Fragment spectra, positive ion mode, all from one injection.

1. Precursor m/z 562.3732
Top [>60%] | 104.1068 [C5H14NO+], 562.3732 [C32H52NO7+ precursor]
Mid [5-25%] | 132.1016 [C6H14NO2+]
Low [<5%] | 86.0964 [C5H12N+]
Call: Ion formula probably C32H52NO7+. (p = 0.85). Eluted at 611 s.

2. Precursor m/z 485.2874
Top [>60%] | 313.2727 [C19H37O3+]
Mid [5-25%] | 95.0854 [C7H11+], 248.1010, 109.1009 [C8H13+], 81.0698 [C6H9+], 155.0103 [C3H8O5P+], 83.0854 [C6H11+], 107.0853 [C8H11+], 159.1166 [C12H15+], 85.0648 [C5H9O+], 121.1009, 105.0699 [C8H9+], 119.0853 [C9H11+], 449.2618
Call: Probably LPG 16:0, C22H45O9P, as [M+H]+. (p = 0.82). Eluted at 636 s.

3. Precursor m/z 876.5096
Top [>60%] | 195.1011 [C11H15O3+], 213.1112 [C11H17O4+], 177.0907 [C11H13O2+]
High [25-60%] | 161.0958 [C11H13O+], 149.0959 [C10H13O+], 85.0647 [C5H9O+], 139.0751 [C8H11O2+], 121.0646 [C8H9O+], 167.1064 [C10H15O2+], 133.1009, 805.4495 [C47H65O11+], 823.4608 [C47H67O12+], 179.1063 [C11H15O2+], 95.0853 [C7H11+]
Call: Tentatively CC1=CC(C)CC2(C)CCC(O2)C23CCC(C)(CC(O2)C2OC(C)(CC2=O)C2OC4(CCCC(O4)C(C)C(=O)OC4CC(C5(O)OCCC(C)C5O)OC4C=C1)CCC2O)O3 or a related isomer (C47H70O14, [M+NH4]+). (p = 0.51). Eluted at 636 s.

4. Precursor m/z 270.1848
Top [>60%] | 214.1587 [C15H20N+]
High [25-60%] | 270.1846 [C18H24NO+ precursor]
Mid [5-25%] | 229.2354, 212.1427 [C15H18N+], 172.1118 [C12H14N+]
Low [<5%] | 242.1898, 228.2320, 186.1271
Call: Ion C18H24NO+, likely [M+H]+ of C18H23NO; structure open. Likely class: Indoles and derivatives. (p = 0.87). Eluted at 640 s.

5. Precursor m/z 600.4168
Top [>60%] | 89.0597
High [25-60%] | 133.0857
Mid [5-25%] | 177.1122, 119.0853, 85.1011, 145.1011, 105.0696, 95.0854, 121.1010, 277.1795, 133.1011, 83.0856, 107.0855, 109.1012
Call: Fragments with one fitting formula: 119.0853 C9H11+, 109.1012 C8H13+, 107.0855 C8H11+, 105.0696 C8H9+, 95.0854 C7H11+, 89.0597 C4H9O2+, 85.1011 C6H13+, 83.0856 C6H11+. Eluted at 649 s.

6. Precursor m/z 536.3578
Top [>60%] | 218.1301 [C14H18O2+•], 501.2802, 299.0607
High [25-60%] | 209.1522 [C13H21O2+], 95.0856 [C7H11+], 137.0965 [C9H13O+], 217.1214 [C14H17O2+], 109.1012 [C8H13+], 107.0854 [C8H11+], 295.1533 [C16H23O5+]
Mid [5-25%] | 277.1425 [C16H21O4+], 181.1217 [C11H17O2+], 121.1008, 81.0700 [C6H9+]
Call: Ion C30H50NO7+, likely [M+NH4]+ of C30H46O7; structure open. (p = 0.83). Eluted at 650 s.

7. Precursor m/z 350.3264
Top [>60%] | 151.0963 [C6H15O4+], 89.0596
High [25-60%] | 85.1012 [C6H13+]
Mid [5-25%] | 333.2995 [C19H41O4+], 133.0857, 87.0440 [C4H7O2+], 107.0701 [C4H11O3+]
Low [<5%] | 99.1167 [C7H15+], 113.1324, 97.1011
Call: Tentatively 2-[2-(2-tridecoxyethoxy)ethoxy]ethanol, CCCCCCCCCCCCCOCCOCCOCCO or a related isomer (C19H40O4, [M+NH4]+). Likely class: Organooxygen compounds. (p = 0.57). Eluted at 651 s.
Possible structures for C19H40O4 [M+NH4]+ (probability): 2-[2-(2-tridecoxyethoxy)ethoxy]ethanol, CCCCCCCCCCCCCOCCOCCOCCO: 0.57; other: 0.43

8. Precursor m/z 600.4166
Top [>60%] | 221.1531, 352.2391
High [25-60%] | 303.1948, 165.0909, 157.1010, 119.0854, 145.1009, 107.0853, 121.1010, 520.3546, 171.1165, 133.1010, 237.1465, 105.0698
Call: Fragments with one fitting formula: 171.1165 C13H15+, 165.0909 C10H13O2+, 157.1010 C12H13+, 119.0854 C9H11+, 107.0853 C8H11+, 105.0698 C8H9+. Ranked ion formulas (unconfirmed): C36H59NO4P+ 0.28. Eluted at 657 s.

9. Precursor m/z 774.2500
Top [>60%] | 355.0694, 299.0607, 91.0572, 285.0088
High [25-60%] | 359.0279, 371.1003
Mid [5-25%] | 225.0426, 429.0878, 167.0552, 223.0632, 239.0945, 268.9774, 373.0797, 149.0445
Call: Likely siloxane background ion. (p = 0.95). Eluted at 664 s.

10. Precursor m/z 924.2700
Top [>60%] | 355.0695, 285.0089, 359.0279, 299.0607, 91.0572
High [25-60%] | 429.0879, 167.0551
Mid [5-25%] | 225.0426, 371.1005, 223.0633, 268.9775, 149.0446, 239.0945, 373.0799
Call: Likely siloxane background ion. (p = 0.95). Eluted at 670 s.

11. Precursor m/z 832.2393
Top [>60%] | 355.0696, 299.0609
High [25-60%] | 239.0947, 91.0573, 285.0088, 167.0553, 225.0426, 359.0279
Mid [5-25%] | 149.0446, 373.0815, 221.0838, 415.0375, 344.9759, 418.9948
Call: Likely siloxane background ion. (p = 0.95). Eluted at 672 s.

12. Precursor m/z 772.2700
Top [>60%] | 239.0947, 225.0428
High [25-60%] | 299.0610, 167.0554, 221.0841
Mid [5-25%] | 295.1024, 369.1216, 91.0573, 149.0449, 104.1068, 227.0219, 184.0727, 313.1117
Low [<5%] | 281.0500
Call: Likely siloxane background ion. (p = 0.95). Eluted at 672 s.

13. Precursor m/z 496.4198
Top [>60%] | 89.0597
High [25-60%] | 283.1745 [C12H27O7+], 133.0858, 85.1013 [C6H13+], 117.0908 [C6H13O2+]
Mid [5-25%] | 177.1120, 95.0856 [C7H11+], 109.1011 [C8H13+], 83.0855 [C6H11+], 123.1172 [C9H15+], 479.3996, 93.0699 [C7H9+], 250.2520 [C17H32N+], 97.1012 [C7H13+]
Call: Tentatively 3,6,9,12,15,18-Hexaoxadotriacontan-1-ol, CCCCCCCCCCCCCCOCCOCCOCCOCCOCCOCCO or a related isomer (C26H54O7, [M+NH4]+). (p = 0.56). Eluted at 672 s.
Possible structures for C26H54O7 [M+NH4]+ (probability): 3,6,9,12,15,18-Hexaoxadotriacontan-1-ol, CCCCCCCCCCCCCCOCCOCCOCCOCCOCCOCCO: 0.56; other: 0.44

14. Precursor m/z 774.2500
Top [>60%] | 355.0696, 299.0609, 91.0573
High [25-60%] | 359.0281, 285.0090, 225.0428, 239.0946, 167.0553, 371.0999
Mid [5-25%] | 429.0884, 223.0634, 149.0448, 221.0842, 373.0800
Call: Likely siloxane background ion. (p = 0.95). Eluted at 673 s.

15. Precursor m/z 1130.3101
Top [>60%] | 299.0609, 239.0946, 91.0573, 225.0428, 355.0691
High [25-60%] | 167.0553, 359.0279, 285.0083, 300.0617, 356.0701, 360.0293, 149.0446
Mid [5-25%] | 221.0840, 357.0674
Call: Fragments with one fitting formula: 149.0446 C5H9O5+. Eluted at 675 s.
